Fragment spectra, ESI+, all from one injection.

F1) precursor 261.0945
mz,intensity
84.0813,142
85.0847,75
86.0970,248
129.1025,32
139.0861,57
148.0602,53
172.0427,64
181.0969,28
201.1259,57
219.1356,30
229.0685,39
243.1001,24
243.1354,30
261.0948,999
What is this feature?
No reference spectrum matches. No confident formula. Neutral losses: CH4O to 229.0685. Low-mass fragments fit 129.1025 C6H13N2O+, 86.0970 C5H12N+, 84.0813 C5H10N+. It comes off at 0.9 min.

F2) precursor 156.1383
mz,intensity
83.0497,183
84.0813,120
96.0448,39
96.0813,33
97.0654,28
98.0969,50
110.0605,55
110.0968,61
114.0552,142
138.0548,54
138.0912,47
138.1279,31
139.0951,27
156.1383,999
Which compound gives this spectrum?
Likely formula C9H17NO ([M+H]+, ion C9H18NO+). It comes off at 0.9 min.
Fragment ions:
m/z 83.0497 C5H7O+ loss of C4H11N
m/z 84.0813 C5H10N+ loss of C4H8O
m/z 96.0813 C6H10N+ loss of C3H8O
m/z 97.0654 C6H9O+ loss of C3H9N
m/z 98.0969 C6H12N+ loss of C3H6O
m/z 110.0968 C7H12N+ loss of C2H6O
m/z 138.1279 C9H16N+ loss of H2O
m/z 156.1383 C9H18NO+ (precursor)

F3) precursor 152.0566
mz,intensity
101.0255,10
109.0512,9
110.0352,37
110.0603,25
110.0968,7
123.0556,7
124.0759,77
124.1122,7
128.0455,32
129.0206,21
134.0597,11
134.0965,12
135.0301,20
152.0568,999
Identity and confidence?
Composition C5H6N5O+; not identified further. It comes off at 0.9 min.

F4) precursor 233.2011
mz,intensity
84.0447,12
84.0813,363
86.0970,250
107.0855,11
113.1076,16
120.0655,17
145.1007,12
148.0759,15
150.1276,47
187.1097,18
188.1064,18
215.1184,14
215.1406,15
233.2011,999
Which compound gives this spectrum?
Likely formula C15H24N2 ([M+H]+, ion C15H25N2+). It comes off at 0.9 min.
Fragment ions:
m/z 84.0813 C5H10N+
m/z 86.0970 C5H12N+
m/z 113.1076 C6H13N2+
m/z 150.1276 C10H16N+ loss of C5H9N
m/z 233.2011 C15H25N2+ (precursor)

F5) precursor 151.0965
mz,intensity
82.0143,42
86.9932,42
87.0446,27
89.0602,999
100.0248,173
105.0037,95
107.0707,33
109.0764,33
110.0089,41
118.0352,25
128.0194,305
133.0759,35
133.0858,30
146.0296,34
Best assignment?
[M+H]+ of C6H14O4, probably Triethylene glycol, OCCOCCOCCO. Likely class: Organooxygen compounds. It comes off at 0.9 min.
Fragment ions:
m/z 89.0602 C4H9O2+ (*CCOCCO)
Ranked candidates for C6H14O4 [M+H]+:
Triethylene glycol, OCCOCCOCCO: 0.80
other: 0.20

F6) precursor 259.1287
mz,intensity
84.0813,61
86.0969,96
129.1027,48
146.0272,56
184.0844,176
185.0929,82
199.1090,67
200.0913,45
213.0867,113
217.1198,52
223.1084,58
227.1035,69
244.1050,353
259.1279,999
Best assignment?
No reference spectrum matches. No confident formula. Neutral losses: CH4O to 227.1035, 2 H2O to 223.1084, C2H6O to 213.0867, C2H4O2 to 199.1090. Low-mass fragments fit 129.1027 C6H13N2O+, 86.0969 C5H12N+, 84.0813 C5H10N+. It comes off at 1.0 min.

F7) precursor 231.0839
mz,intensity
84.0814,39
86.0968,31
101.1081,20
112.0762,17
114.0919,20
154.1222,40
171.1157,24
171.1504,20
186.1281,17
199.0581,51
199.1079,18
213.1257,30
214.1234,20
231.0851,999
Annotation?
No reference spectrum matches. No confident formula. Neutral losses: CH4O to 199.0581. Low-mass fragments fit 112.0762 C6H10NO+, 84.0814 C5H10N+. It comes off at 1.0 min.

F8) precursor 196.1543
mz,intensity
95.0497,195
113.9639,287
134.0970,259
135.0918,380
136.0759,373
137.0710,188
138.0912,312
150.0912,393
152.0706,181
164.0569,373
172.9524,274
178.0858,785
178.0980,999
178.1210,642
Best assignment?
Best ion formula, uncertain: C8H22NO4+. The call may need more than this one scan. It comes off at 1.0 min.

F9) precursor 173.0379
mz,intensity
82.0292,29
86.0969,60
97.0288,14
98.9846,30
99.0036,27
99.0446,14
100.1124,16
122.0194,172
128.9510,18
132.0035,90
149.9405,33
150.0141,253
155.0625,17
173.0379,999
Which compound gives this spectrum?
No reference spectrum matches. No confident formula. Low-mass fragments fit 99.0446 C5H7O2+, 97.0288 C5H5O2+, 82.0292 C4H4NO+. It comes off at 1.0 min.

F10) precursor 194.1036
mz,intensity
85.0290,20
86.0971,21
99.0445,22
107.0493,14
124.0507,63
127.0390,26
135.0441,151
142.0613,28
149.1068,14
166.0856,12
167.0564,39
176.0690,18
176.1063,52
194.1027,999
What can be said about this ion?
Best ion formula, uncertain: C8H12N5O+. It comes off at 1.0 min.

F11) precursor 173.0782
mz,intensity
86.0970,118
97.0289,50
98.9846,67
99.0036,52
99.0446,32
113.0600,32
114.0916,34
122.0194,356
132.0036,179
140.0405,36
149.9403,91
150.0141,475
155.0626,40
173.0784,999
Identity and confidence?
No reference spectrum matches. No confident formula. Low-mass fragments fit 99.0446 C5H7O2+, 97.0289 C5H5O2+. It comes off at 1.0 min.

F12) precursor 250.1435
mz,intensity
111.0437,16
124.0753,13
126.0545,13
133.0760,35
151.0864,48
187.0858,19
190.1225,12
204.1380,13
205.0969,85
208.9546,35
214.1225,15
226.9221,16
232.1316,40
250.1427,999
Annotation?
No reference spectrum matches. No confident formula. Neutral losses: 2 H2O to 214.1225, CH2O2 to 204.1380, C2H4O2 to 190.1225. It comes off at 1.1 min.

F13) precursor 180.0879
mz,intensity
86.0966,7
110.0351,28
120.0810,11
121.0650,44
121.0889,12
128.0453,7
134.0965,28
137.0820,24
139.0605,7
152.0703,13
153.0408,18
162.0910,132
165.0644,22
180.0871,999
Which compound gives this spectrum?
Likely formula C7H9N5O ([M+H]+, ion C7H10N5O+). It comes off at 1.1 min.

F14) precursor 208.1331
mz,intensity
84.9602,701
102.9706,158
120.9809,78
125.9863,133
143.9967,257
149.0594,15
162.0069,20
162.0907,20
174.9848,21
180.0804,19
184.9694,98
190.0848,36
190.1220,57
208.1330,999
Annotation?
Best ion formula, uncertain: C12H18NO2+. The call may need more than this one scan. It comes off at 1.1 min.

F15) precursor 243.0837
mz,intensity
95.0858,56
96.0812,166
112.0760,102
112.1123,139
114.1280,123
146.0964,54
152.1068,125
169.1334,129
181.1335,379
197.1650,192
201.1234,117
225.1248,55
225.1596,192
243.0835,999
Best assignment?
Best ion formula, uncertain: C9H16NaO6+. Another ion of the same compound would help confirm this. It comes off at 1.1 min.

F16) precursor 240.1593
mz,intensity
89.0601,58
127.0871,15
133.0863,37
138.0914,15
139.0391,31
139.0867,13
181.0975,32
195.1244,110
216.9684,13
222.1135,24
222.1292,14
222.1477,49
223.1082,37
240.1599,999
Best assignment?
Best ion formula, uncertain: C13H22NO3+. It comes off at 1.1 min.

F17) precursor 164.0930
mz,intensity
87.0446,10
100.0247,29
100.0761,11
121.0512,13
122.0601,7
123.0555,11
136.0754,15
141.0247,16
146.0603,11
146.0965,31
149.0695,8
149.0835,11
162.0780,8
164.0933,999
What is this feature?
Likely formula C7H9N5 ([M+H]+, ion C7H10N5+). It comes off at 1.1 min.

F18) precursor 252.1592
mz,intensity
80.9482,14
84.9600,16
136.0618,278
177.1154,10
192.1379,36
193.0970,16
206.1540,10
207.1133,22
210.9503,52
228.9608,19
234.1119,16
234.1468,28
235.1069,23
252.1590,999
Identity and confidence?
Best ion formula, uncertain: C14H22NO3+. Another ion of the same compound would help confirm this. It comes off at 1.2 min.

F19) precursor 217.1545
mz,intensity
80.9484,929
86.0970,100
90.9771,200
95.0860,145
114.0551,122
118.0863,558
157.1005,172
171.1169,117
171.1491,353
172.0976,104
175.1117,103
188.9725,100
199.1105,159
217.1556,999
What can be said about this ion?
Likely formula C10H20N2O3 ([M+H]+, ion C10H21N2O3+). It comes off at 1.2 min.

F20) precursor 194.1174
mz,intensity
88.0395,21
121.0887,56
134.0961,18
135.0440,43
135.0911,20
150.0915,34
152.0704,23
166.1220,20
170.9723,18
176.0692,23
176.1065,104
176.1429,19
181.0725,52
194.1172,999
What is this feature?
Composition C11H16NO2+; not identified further. A better scan would help confirm this. It comes off at 1.3 min.
Fragment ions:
m/z 88.0395 C3H6NO2+
m/z 121.0887 C8H11N+•
m/z 134.0961 C9H12N+ loss of C2H4O2
m/z 135.0440 C8H7O2+ loss of C3H9N
m/z 150.0915 C9H12NO+ loss of C2H4O
m/z 152.0704 C8H10NO2+ loss of C3H6
m/z 176.1065 C11H14NO+ loss of H2O
m/z 194.1172 C11H16NO2+ (precursor)

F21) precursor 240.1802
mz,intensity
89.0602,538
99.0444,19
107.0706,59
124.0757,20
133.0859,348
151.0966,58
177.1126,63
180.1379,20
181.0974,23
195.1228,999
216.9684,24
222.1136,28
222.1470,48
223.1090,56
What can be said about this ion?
[M+NH4]+ of C10H22O5, probably 3,6,9,12-Tetraoxatetradecan-1-ol, CCOCCOCCOCCOCCO. It comes off at 1.3 min.
Fragment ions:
m/z 89.0602 C4H9O2+
m/z 107.0706 C4H11O3+ (*OCCOCCO)
m/z 151.0966 C6H15O4+ (*OCCOCCOCCO)
m/z 177.1126 C8H17O4+ loss of C2H9NO
m/z 195.1228 C8H19O5+ loss of C2H7N
Ranked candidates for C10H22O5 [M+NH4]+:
3,6,9,12-Tetraoxatetradecan-1-ol, CCOCCOCCOCCOCCO: 0.71
other: 0.29

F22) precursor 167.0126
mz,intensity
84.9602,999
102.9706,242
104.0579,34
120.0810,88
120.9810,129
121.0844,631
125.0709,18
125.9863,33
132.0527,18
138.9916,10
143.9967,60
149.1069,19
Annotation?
Likely inorganic or metal-containing ion. A better scan would help confirm this. It comes off at 1.4 min.

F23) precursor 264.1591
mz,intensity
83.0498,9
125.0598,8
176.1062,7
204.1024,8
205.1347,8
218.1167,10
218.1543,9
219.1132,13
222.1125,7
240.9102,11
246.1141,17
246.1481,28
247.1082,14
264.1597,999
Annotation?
Best ion formula, uncertain: C15H22NO3+. It comes off at 1.5 min.

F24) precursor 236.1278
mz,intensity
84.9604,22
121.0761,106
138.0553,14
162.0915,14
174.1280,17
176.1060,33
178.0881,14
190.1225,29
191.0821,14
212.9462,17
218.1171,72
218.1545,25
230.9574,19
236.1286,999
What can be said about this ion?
Best ion formula, uncertain: C13H18NO3+. It comes off at 1.5 min.

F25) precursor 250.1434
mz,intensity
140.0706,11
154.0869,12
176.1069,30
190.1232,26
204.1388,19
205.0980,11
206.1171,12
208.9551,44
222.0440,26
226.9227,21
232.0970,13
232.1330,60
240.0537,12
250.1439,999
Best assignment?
Best ion formula, uncertain: C14H20NO3+. It comes off at 1.6 min.
Fragment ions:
m/z 140.0706 C7H10NO2+
m/z 154.0869 C8H12NO2+ loss of C6H8O
m/z 176.1069 C11H14NO+ loss of C3H6O2
m/z 190.1232 C12H16NO+ loss of C2H4O2
m/z 204.1388 C13H18NO+ loss of CH2O2
m/z 206.1171 C12H16NO2+ loss of C2H4O
m/z 232.1330 C14H18NO2+ loss of H2O
m/z 250.1439 C14H20NO3+ (precursor)

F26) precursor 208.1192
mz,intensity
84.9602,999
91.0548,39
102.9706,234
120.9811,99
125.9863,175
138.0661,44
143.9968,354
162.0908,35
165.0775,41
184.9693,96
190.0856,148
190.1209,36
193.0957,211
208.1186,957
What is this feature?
Best ion formula, uncertain: C9H14N5O+. The call may need more than this one scan. It comes off at 1.7 min.

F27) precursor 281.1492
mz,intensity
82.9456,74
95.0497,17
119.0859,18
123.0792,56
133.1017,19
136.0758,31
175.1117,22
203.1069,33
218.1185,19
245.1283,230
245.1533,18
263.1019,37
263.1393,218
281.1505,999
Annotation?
Composition C14H21N2O4+; not identified further. A better scan would help confirm this. It comes off at 1.8 min.
Fragment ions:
m/z 95.0497 C6H7O+
m/z 119.0859 C9H11+
m/z 133.1017 C10H13+
m/z 136.0758 C8H10NO+
m/z 175.1117 C12H15O+
m/z 203.1069 C13H15O2+ loss of CH6N2O2
m/z 218.1185 C13H16NO2+ loss of CH5NO2
m/z 245.1283 C14H17N2O2+ loss of 2 H2O
m/z 263.1393 C14H19N2O3+ loss of H2O
m/z 281.1505 C14H21N2O4+ (precursor)

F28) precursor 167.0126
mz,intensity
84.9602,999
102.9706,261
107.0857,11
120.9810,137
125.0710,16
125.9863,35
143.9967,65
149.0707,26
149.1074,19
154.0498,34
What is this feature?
Likely inorganic or metal-containing ion. It comes off at 1.8 min.

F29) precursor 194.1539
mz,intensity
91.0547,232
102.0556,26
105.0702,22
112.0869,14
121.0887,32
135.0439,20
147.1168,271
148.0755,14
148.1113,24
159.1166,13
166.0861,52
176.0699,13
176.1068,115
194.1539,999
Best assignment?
Likely formula C12H19NO ([M+H]+, ion C12H20NO+). It comes off at 1.9 min.
Fragment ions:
m/z 91.0547 C7H7+
m/z 105.0702 C8H9+ loss of C4H11NO
m/z 121.0887 C8H11N+•
m/z 147.1168 C11H15+ loss of CH5NO
m/z 159.1166 C12H15+ loss of H2O + NH3
m/z 194.1539 C12H20NO+ (precursor)

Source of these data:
Source given for the study: environmental samples
Acquired on: Q Exactive
Study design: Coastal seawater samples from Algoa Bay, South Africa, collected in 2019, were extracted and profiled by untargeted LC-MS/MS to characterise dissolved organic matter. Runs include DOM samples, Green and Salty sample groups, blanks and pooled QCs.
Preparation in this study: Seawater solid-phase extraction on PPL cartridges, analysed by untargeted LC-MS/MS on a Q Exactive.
Material: coastal sea water DOM
Extract: PPL solid-phase extraction
Title: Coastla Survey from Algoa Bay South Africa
